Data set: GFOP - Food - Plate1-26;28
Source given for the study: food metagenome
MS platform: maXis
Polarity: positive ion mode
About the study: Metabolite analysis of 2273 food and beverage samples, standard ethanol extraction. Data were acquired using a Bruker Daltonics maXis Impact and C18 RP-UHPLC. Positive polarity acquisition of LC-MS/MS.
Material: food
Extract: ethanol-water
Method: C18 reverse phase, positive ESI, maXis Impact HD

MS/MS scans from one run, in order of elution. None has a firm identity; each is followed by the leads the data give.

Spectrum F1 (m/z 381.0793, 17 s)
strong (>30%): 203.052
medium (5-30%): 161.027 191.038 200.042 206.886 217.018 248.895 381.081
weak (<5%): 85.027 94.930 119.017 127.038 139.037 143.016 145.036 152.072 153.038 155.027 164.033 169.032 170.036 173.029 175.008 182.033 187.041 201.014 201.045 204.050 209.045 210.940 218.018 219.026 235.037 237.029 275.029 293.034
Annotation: Ion formula C15H18NaO10+; adduct and structure open. A better scan would help confirm this.
Assigned peaks: 173.029 C3H9O8+; 203.052 C6H12NaO6+; 217.018 C4H9O10+; 219.026 C9H8NaO5+; 381.081 C15H18NaO10+ (precursor)

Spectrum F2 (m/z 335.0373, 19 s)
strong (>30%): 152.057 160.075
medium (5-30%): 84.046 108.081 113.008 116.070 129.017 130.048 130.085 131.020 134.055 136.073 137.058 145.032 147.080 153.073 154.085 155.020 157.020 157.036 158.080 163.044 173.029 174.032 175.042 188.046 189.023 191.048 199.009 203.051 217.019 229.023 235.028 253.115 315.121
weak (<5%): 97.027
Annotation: Candidate ion formulas, none certain: C9H12N4O8P+ (score 0.32, explains 88%). By mass alone: 116.070 C5H10NO2+, 108.081 C7H10N+.

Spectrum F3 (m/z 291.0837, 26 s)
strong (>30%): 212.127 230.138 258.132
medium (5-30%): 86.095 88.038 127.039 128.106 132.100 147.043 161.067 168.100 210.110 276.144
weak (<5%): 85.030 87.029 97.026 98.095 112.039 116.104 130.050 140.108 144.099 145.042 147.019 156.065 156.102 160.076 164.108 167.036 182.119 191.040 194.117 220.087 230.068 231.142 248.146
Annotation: By mass alone: 88.038 C3H6NO2+, 86.095 C5H12N+.

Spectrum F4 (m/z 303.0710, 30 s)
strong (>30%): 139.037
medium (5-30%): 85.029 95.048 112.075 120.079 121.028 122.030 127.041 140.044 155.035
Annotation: Ion C12H15O9+, likely [M+H]+ of C12H14O9; structure open. A better scan would help confirm this.
Possible structures for C12H14O9 [M+H]+ (probability): 0.12 O=C(O)C1OC(Oc2cc(O)cc(O)c2)C(O)C(O)C1O; 0.88 none of these
Assigned peaks: 85.029 C4H5O2+; 95.048 C6H7O+; 121.028 C7H5O2+; 139.037 C7H7O3+

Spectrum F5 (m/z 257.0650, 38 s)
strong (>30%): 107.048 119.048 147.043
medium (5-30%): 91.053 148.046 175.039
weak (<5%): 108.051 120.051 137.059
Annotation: [M+H]+ of C11H12O7, probably Piscidic Acid, O=C(O)C(O)C(O)(Cc1ccc(O)cc1)C(=O)O. Likely class: Phenylpropanoic acids.
Possible structures for C11H12O7 [M+H]+ (probability): 0.72 Piscidic Acid, O=C(O)C(O)C(O)(Cc1ccc(O)cc1)C(=O)O; 0.28 none of these
Assigned peaks: 91.053 C7H7+ benzyl/tropylium; 107.048 C7H7O+ hydroxybenzyl; 119.048 C8H7O+; 137.059 C8H9O2+; 147.043 C9H7O2+; 175.039 C10H7O3+

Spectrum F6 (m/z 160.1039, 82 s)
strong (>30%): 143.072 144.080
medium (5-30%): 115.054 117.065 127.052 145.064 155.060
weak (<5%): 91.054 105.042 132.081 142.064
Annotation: No annotation.

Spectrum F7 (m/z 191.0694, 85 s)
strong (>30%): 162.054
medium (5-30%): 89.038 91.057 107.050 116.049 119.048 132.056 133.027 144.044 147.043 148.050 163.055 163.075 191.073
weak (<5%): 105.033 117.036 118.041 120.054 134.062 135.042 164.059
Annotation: Tentative composition C11H11O3+. This spectrum alone may not be enough to confirm it. Some main peaks are unassigned, so the spectrum may be mixed.

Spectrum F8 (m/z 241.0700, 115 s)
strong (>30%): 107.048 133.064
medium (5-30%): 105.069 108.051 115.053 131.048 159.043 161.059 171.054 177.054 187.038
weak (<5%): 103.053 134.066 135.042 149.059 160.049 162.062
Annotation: Tentatively Eucomic acid, O=C(O)CC(O)(Cc1ccc(O)cc1)C(=O)O (C11H12O6, [M+H]+). Likely class: Phenylpropanoic acids.
Possible structures for C11H12O6 [M+H]+ (probability): 0.62 Eucomic acid, O=C(O)CC(O)(Cc1ccc(O)cc1)C(=O)O; 0.04 2-hydroxy-2-[2-(4-hydroxyphenyl)ethyl]propanedioic acid, O=C(O)C(O)(CCc1ccc(O)cc1)C(=O)O; 0.03 O=C(O)C(Cc1ccc(O)c(CO)c1)C(=O)O; 0.31 none of these
Assigned peaks: 105.069 C8H9+; 107.048 C7H7O+; 115.053 C9H7+; 131.048 C9H7O+; 133.064 C9H9O+; 149.059 C9H9O2+; 159.043 C10H7O2+; 161.059 C10H9O2+; 177.054 C10H9O3+; 187.038 C11H7O3+

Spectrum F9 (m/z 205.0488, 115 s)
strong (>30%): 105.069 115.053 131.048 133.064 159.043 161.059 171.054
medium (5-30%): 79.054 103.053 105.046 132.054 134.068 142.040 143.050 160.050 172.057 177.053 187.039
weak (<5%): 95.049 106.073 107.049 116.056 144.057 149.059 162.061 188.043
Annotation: Ion C11H9O4+, likely [M+H]+ of C11H8O4; structure open.
Possible structures for C11H8O4 [M+H]+ (probability): 0.11 3,5-dihydroxynaphthalene-1-carboxylic acid, O=C(O)c1cc(O)cc2c(O)cccc12; 0.89 none of these
Assigned peaks: 103.053 C8H7+; 105.069 C8H9+; 107.049 C7H7O+; 115.053 C9H7+; 131.048 C9H7O+; 133.064 C9H9O+; 149.059 C9H9O2+; 159.043 C10H7O2+; 161.059 C10H9O2+; 177.053 C10H9O3+; 187.039 C11H7O3+

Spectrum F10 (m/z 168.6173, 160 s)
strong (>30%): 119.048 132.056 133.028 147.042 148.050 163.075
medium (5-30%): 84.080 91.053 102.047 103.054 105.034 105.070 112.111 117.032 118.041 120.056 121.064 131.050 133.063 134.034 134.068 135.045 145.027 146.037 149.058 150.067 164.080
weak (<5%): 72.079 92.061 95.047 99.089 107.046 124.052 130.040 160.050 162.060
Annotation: Unknown.

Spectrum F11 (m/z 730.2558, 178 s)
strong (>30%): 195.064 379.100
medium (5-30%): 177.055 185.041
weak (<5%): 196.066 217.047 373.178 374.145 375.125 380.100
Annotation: Ion C32H44NO18+, likely [2M+NH4]+ of C16H20O9; structure open. Another ion of the same compound would help confirm this.
Assigned peaks: 177.055 C10H9O3+; 195.064 C10H11O4+; 379.100 C18H19O9+

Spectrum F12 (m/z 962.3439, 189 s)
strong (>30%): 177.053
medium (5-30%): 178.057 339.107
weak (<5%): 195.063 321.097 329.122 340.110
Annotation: Ion C42H60NO24+, likely [2M+NH4]+ of C21H28O12; structure open. Another ion of the same compound would help confirm this.
Assigned peaks: 177.053 C10H9O3+; 329.122 C15H21O8+; 339.107 C16H19O8+

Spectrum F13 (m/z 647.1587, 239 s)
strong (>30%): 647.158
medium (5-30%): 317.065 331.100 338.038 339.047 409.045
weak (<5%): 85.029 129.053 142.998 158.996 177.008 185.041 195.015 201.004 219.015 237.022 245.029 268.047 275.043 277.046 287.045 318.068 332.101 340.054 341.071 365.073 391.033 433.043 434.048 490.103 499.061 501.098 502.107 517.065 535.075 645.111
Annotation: Ion C28H32NaO16+, likely [M+Na]+ of C28H32O16; structure open. Likely class: Flavonoids.
Possible structures for C28H32O16 [M+Na]+ (probability): 0.06 Isorhamnetin 3-O-neohesperidoside, COc1cc(-c2oc3cc(O)cc(O)c3c(=O)c2OC2OC(CO)C(O)C(O)C2OC2OC(C)C(O)C(O)C2O)ccc1O; 0.04 7-O-Methylrutin, COc1cc(O)c2c(=O)c(OC3OC(COC4OC(C)C(O)C(O)C4O)C(O)C(O)C3O)c(-c3ccc(O)c(O)c3)oc2c1; 0.90 none of these
Assigned peaks: 85.029 C4H5O2+; 129.053 C6H9O3+; 317.065 C16H13O7+; 341.071 C11H17O12+; 647.158 C28H32NaO16+ (precursor)

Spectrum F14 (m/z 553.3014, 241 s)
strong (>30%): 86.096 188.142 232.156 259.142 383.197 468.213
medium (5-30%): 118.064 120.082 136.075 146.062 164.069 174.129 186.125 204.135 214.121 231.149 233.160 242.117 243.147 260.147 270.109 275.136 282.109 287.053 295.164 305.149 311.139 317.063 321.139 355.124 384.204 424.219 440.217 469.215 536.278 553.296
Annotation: Ion formula C30H41N4O6+; adduct and structure open.
Assigned peaks: 86.096 C5H12N+; 118.064 C8H8N+; 136.075 C8H10NO+; 164.069 C9H10NO2+; 186.125 C13H16N+; 188.142 C13H18N+; 214.121 C14H16NO+; 231.149 C14H19N2O+; 242.117 C15H16NO2+; 243.147 C15H19N2O+; 259.142 C15H19N2O2+; 270.109 C16H16NO3+; 275.136 C15H19N2O3+; 295.164 C15H23N2O4+; 311.139 C18H19N2O3+; 355.124 C19H19N2O5+; 424.219 C24H30N3O4+; 553.296 C30H41N4O6+ (precursor)

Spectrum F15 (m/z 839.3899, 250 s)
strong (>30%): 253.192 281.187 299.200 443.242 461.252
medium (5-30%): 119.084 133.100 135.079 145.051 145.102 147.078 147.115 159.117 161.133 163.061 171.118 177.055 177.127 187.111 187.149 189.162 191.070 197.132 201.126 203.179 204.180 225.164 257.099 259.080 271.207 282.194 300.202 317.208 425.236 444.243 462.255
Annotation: Ion C38H63O20+, likely [M+H]+ of C38H62O20; structure open. Likely class: Prenol lipids.
Assigned peaks: 119.084 C9H11+; 133.100 C10H13+; 135.079 C9H11O+; 145.102 C11H13+; 147.115 C11H15+; 159.117 C12H15+; 177.055 C10H9O3+; 177.127 C12H17O+; 187.111 C13H15O+; 189.162 C14H21+; 191.070 C11H11O3+; 197.132 C15H17+; 201.126 C14H17O+; 203.179 C15H23+; 225.164 C17H21+; 253.192 C19H25+; 257.099 C12H17O6+; 259.080 C11H15O7+; 281.187 C20H25O+; 299.200 C20H27O2+; 317.208 C20H29O3+; 425.236 C19H37O10+
